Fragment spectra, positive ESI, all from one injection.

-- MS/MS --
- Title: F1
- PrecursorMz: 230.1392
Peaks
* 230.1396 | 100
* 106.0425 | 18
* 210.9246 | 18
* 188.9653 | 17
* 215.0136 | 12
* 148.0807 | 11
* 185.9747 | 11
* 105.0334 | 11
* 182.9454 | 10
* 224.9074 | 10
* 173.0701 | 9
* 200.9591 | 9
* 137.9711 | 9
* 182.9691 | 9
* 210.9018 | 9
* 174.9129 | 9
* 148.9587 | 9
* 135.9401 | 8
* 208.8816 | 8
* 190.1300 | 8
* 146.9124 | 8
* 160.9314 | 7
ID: Tentative composition C12H16N5+. Another ion of the same compound would help confirm this. Retention time: 597 s.

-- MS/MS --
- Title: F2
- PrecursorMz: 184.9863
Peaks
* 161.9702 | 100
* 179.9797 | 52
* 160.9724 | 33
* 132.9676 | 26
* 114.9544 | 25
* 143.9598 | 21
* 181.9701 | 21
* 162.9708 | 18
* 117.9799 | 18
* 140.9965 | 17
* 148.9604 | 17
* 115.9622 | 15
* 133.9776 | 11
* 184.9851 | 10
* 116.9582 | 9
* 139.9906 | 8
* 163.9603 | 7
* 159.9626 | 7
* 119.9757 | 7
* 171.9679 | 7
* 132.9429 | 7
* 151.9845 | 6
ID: Likely inorganic or metal-containing ion. This scan alone may not settle the call. Retention time: 597 s.

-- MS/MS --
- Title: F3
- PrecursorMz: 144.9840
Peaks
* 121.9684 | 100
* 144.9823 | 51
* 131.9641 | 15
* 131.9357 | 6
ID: Tentative composition C5H2N2NaS+. Some main peaks are unassigned, so the spectrum may be mixed. Retention time: 595 s.

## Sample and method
Organism or sample type: Homo sapiens
Mass spectrometer: maXis
Preparation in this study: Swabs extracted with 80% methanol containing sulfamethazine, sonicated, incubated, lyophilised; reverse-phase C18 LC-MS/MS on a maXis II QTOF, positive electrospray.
Material: skin swab
Method: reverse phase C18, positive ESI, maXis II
Treatment: decomposition of donor body outdoors
Clinical group: deceased
Extract: 80% methanol
Dataset: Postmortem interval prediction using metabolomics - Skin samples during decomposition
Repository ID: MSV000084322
